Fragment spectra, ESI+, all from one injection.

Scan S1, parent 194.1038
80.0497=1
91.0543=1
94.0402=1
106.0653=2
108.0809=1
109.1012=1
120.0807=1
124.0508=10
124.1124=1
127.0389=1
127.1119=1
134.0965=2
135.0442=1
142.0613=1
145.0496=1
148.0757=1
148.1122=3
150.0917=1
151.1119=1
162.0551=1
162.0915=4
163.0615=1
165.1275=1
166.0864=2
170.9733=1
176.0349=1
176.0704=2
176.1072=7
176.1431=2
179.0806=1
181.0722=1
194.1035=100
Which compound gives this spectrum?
Ion formula probably C8H12N5O+. Retention time: 136 s.

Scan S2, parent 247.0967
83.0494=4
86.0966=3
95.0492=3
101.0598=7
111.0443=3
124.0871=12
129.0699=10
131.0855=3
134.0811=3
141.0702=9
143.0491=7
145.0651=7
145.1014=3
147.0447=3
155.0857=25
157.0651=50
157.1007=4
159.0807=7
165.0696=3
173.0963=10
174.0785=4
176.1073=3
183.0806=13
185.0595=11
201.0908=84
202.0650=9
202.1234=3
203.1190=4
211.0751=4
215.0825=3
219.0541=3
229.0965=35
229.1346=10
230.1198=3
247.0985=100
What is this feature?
Precursor loses CH2O2 to 201.0908, CH2O2 + H2O to 183.0806, C2H2O3 to 173.0963. Fragments with one fitting formula: 155.0857 C12H11+, 141.0702 C11H9+, 129.0699 C10H9+, 124.0871 C6H10N3+, 101.0598 C5H9O2+. No formula scored well. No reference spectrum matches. Retention time: 140 s.

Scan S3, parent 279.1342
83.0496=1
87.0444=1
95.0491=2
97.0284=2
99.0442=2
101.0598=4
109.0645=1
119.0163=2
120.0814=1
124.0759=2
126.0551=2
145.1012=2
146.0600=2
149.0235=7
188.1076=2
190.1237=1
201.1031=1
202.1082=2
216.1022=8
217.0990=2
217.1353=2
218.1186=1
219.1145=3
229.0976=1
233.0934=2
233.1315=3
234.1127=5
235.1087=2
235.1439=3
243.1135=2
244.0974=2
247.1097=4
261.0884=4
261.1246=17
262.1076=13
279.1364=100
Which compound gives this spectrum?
Precursor loses NH3 to 262.1076, H2O to 261.1246, CO2 to 235.1439, CH3NO to 234.1127. Ranked ion formulas (unconfirmed): C14H19N2O4+ (score 0.95, explains 64%). Top candidate: [M+H]+ of C14H18N2O4. If C14H19N2O4+: assigned ions: 262.1076 C14H16NO4+, 261.1246 C14H17N2O3+, 244.0974 C14H14NO3+, 243.1135 C14H15N2O2+, 235.1439 C13H19N2O2+, 235.1087 C12H15N2O3+, 234.1127 C13H16NO3+, 229.0976 C13H13N2O2+, 218.1186 C13H16NO2+, 216.1022 C13H14NO2+, 202.1082 C9H16NO4+, 201.1031 C12H13N2O+, 190.1237 C12H16NO+, 188.1076 C12H14NO+, 149.0235 C8H5O3+, 146.0600 C9H8NO+, 145.1012 C11H13+, 126.0551 C6H8NO2+, 124.0759 C7H10NO+, 120.0814 C8H10N+, 109.0645 C7H9O+, 101.0598 C5H9O2+, 99.0442 C5H7O2+, 97.0284 C5H5O2+, 95.0491 C6H7O+, 87.0444 C4H7O2+, 83.0496 C5H7O+. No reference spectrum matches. Retention time: 141 s.

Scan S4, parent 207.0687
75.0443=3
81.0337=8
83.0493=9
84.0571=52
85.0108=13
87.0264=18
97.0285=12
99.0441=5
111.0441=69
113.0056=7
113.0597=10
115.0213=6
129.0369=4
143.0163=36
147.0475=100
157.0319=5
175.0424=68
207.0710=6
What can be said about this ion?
Ion C8H15O4S+, likely [M+H]+ of C8H14O4S; structure open. Confidence 0.89. Retention time: 141 s.
Fragment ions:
  81.0337 = C5H5O+
  83.0493 = C5H7O+
  85.0108 = C4H5S+
  87.0264 = C4H7S+
  97.0285 = C5H5O2+
  99.0441 = C5H7O2+
  111.0441 = C6H7O2+
  113.0056 = C5H5OS+
  113.0597 = C6H9O2+
  115.0213 = C5H7OS+
  143.0163 = C6H7O2S+
  147.0475 = C6H11O2S+
  157.0319 = C7H9O2S+
  175.0424 = C7H11O3S+
  207.0710 = C8H15O4S+ (precursor)

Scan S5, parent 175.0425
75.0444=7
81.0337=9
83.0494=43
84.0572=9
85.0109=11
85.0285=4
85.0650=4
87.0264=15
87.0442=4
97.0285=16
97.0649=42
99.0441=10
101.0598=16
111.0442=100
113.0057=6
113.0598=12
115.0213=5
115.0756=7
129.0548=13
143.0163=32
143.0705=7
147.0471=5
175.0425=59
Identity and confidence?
Ion formula probably C7H11O3S+. Confidence 0.81. Retention time: 142 s.
Fragment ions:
  75.0444 = C3H7O2+
  81.0337 = C5H5O+
  83.0494 = C5H7O+
  85.0109 = C4H5S+
  85.0285 = C4H5O2+
  87.0264 = C4H7S+
  87.0442 = C4H7O2+
  97.0285 = C5H5O2+
  97.0649 = C6H9O+
  99.0441 = C5H7O2+
  101.0598 = C5H9O2+
  111.0442 = C6H7O2+
  113.0057 = C5H5OS+
  113.0598 = C6H9O2+
  115.0213 = C5H7OS+
  115.0756 = C6H11O2+
  129.0548 = C6H9O3+
  143.0163 = C6H7O2S+
  143.0705 = C7H11O3+
  147.0471 = C6H11O2S+
  175.0425 = C7H11O3S+ (precursor)

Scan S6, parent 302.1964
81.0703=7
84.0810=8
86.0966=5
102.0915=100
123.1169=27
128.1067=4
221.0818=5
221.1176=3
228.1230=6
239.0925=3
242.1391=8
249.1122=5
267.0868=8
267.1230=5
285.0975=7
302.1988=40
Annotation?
[M+H]+ of C15H27NO5; a weak lead is CC1(C)CC(OC(=O)CCC(=O)O)CC(C)(C)N1CCO or something close to it. Confidence 0.51. Retention time: 142 s.
Fragment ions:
  81.0703 = C6H9+
  84.0810 = C5H10N+
  86.0966 = C5H12N+
  102.0915 = C5H12NO+
  123.1169 = C9H15+
  228.1230 = C11H18NO4+
  242.1391 = C12H20NO4+
  302.1988 = C15H28NO5+ (precursor)
Possible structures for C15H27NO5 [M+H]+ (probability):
  CC1(C)CC(OC(=O)CCC(=O)O)CC(C)(C)N1CCO: 35%
  CC1(C)CC(O)CC(C)(C)N1CCOC(=O)CCC(=O)O: 5%
  CCON1C(C)(C)CC(OC(=O)CCC(=O)O)CC1(C)C: 4%
  CC(O)N1C(C)(C)CC(OC(=O)CCC(=O)O)CC1(C)C: 3%
  none of these: 53%

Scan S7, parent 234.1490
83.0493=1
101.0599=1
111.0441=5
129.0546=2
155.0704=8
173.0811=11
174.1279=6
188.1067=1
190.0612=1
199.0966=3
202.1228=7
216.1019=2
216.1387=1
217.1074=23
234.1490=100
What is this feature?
Composition C14H20NO2+; not identified further. This scan alone may not settle the call. Retention time: 145 s.

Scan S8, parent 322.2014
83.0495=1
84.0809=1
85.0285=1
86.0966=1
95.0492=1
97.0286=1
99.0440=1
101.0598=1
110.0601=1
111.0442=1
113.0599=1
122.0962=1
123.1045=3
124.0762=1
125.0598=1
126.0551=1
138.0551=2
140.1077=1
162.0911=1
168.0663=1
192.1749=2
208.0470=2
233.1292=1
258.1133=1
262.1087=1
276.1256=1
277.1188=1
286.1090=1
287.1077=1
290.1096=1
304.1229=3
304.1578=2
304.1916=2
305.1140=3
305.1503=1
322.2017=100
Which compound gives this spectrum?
Ion formula probably C18H28NO4+. Confidence 0.80. Retention time: 146 s.
Fragment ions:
  83.0495 = C5H7O+
  84.0809 = C5H10N+
  85.0285 = C4H5O2+
  86.0966 = C5H12N+
  95.0492 = C6H7O+
  97.0286 = C5H5O2+
  99.0440 = C5H7O2+
  101.0598 = C5H9O2+
  110.0601 = C6H8NO+
  111.0442 = C6H7O2+
  113.0599 = C6H9O2+
  122.0962 = C8H12N+
  124.0762 = C7H10NO+
  125.0598 = C7H9O2+
  126.0551 = C6H8NO2+
  138.0551 = C7H8NO2+
  140.1077 = C8H14NO+
  162.0911 = C10H12NO+
  168.0663 = C8H10NO3+
  192.1749 = C13H22N+
  304.1916 = C18H26NO3+
  322.2017 = C18H28NO4+ (precursor)

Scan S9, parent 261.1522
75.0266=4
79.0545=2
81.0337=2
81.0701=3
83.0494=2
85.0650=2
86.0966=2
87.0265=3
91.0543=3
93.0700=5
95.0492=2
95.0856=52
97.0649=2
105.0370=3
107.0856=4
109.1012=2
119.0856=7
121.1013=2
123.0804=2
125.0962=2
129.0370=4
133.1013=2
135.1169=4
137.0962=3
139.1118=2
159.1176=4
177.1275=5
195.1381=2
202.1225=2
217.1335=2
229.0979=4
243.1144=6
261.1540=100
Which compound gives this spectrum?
Ranked ion formulas (unconfirmed): C13H25O3S+ (score 0.58, explains 82%). If C13H25O3S+: fragment formulas: 177.1275 C12H17O+, 159.1176 C12H15+, 137.0962 C9H13O+, 135.1169 C10H15+, 133.1013 C10H13+, 129.0370 C6H9OS+, 123.0804 C8H11O+, 119.0856 C9H11+, 107.0856 C8H11+, 105.0370 C4H9OS+, 97.0649 C6H9O+, 95.0856 C7H11+, 93.0700 C7H9+, 91.0543 C7H7+, 87.0265 C4H7S+, 81.0701 C6H9+, 81.0337 C5H5O+, 75.0266 C3H7S+. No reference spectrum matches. Retention time: 147 s.

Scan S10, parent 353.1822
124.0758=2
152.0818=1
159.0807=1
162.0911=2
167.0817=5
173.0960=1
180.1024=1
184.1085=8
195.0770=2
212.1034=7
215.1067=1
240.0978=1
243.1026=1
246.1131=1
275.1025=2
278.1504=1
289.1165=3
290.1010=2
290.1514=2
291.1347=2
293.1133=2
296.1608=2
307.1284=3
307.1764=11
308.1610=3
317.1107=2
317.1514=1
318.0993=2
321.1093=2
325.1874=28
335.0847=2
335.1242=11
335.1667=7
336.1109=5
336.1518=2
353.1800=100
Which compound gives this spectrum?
Precursor loses CO to 325.1874, CH3NO to 308.1610, CH2O2 to 307.1764. Fragments with one fitting formula: 167.0817 C8H11N2O2+, 162.0911 C10H12NO+, 124.0758 C7H10NO+. No formula scored well. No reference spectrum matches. Retention time: 150 s.

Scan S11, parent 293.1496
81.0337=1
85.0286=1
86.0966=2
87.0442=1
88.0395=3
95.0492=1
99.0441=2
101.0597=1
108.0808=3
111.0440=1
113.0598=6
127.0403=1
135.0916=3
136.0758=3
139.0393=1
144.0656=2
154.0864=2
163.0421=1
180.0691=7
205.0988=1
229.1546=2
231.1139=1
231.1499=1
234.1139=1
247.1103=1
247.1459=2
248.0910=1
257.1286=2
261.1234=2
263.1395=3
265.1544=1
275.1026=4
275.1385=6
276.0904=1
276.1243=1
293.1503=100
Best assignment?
Ion formula probably C15H21N2O4+. Confidence 0.84. Retention time: 151 s.
Fragment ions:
  81.0337 = C5H5O+
  85.0286 = C4H5O2+
  86.0966 = C5H12N+
  87.0442 = C4H7O2+
  88.0395 = C3H6NO2+
  95.0492 = C6H7O+
  99.0441 = C5H7O2+
  101.0597 = C5H9O2+
  108.0808 = C7H10N+
  111.0440 = C6H7O2+
  113.0598 = C6H9O2+
  135.0916 = C8H11N2+
  136.0758 = C8H10NO+
  139.0393 = C7H7O3+
  144.0656 = C6H10NO3+
  154.0864 = C8H12NO2+
  180.0691 = C12H8N2+•
  231.1139 = C13H15N2O2+
  231.1499 = C14H19N2O+
  248.0910 = C13H14NO4+
  257.1286 = C15H17N2O2+
  261.1234 = C14H17N2O3+
  263.1395 = C14H19N2O3+
  265.1544 = C14H21N2O3+
  275.1385 = C15H19N2O3+
  276.1243 = C15H18NO4+
  293.1503 = C15H21N2O4+ (precursor)

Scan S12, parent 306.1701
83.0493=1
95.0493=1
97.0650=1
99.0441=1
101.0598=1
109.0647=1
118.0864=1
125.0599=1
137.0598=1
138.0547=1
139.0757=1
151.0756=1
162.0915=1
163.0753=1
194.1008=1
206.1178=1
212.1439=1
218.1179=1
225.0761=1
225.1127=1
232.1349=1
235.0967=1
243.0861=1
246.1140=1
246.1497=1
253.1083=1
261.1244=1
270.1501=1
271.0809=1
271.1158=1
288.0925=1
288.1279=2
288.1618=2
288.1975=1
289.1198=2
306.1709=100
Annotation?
Composition C17H24NO4+; not identified further. This scan alone may not settle the call. Retention time: 152 s.

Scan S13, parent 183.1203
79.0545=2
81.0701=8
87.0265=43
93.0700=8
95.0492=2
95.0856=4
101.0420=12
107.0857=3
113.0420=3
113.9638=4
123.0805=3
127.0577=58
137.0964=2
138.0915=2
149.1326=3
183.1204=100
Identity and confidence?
Ion formula probably C11H19S+. Confidence 0.76. Retention time: 153 s.
Fragment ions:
  81.0701 = C6H9+
  87.0265 = C4H7S+
  93.0700 = C7H9+
  95.0856 = C7H11+
  101.0420 = C5H9S+
  107.0857 = C8H11+
  113.0420 = C6H9S+
  127.0577 = C7H11S+
  149.1326 = C11H17+
  183.1204 = C11H19S+ (precursor)

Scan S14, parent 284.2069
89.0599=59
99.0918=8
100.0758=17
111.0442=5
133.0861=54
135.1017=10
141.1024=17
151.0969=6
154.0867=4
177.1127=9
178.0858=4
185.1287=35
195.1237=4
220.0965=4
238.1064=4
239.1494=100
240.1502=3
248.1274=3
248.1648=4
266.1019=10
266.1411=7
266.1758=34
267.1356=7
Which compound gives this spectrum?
Ion C12H30NO6+, likely [M+NH4]+ of C12H26O6; structure open. This scan alone may not settle the call. Confidence 0.86. Retention time: 154 s.
Fragment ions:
  89.0599 = C4H9O2+
  111.0442 = C6H7O2+
  133.0861 = C6H13O3+
  135.1017 = C6H15O3+
  151.0969 = C6H15O4+
  195.1237 = C8H19O5+
  239.1494 = C10H23O6+
Possible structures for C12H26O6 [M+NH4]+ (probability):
  3,6,9,12,15-Pentaoxaheptadecan-1-ol, CCOCCOCCOCCOCCOCCO: 49%
  none of these: 51%

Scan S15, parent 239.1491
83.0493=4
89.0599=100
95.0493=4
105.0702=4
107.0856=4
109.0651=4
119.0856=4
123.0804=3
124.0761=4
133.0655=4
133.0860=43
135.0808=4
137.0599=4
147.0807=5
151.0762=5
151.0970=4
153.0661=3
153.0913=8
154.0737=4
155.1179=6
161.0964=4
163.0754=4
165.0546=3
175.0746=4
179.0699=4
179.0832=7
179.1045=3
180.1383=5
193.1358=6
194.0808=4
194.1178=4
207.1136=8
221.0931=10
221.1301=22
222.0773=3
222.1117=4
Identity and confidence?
Fragments with one fitting formula: 155.1179 C8H15N2O+, 133.0860 C6H13O3+, 89.0599 C4H9O2+. Often a marker: 133.0860 (polyethylene glycol unit), 89.0599 (polyethylene glycol unit); isomers are possible. Ranked ion formulas (unconfirmed): C10H23O6+ (score 0.44, explains 45%). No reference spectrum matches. Retention time: 157 s.

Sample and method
Instrument: Q Exactive
Study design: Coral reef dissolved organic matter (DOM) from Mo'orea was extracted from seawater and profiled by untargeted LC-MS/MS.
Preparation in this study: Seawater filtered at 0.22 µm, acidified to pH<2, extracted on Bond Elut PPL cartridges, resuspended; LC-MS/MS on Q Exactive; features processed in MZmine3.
Sample metadata: run type: standard; method: Q Exactive LC-MS/MS, PPL extract
Data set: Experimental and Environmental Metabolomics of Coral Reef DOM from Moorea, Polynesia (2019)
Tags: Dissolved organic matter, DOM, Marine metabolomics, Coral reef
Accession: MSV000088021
